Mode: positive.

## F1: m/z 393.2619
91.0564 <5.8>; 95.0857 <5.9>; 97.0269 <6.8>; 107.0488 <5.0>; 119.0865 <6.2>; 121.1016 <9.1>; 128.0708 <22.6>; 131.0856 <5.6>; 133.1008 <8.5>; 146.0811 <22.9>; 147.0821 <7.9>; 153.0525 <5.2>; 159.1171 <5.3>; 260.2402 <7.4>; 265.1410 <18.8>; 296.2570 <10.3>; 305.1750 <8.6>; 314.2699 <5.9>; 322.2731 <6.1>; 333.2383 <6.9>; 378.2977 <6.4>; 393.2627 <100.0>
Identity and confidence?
Tentative composition C21H38NaO5+. Another ion of the same compound would help confirm this. RT = 404 s

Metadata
Source given for the study: food metagenome
Instrument: maXis
Study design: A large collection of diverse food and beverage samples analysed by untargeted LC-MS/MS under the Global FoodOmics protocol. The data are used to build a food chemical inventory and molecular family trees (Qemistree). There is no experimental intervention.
Material: avocado
Method: dilution 1x
Title: GFOP - subsets - Qemistree
Tags: food, global foodomics
MassIVE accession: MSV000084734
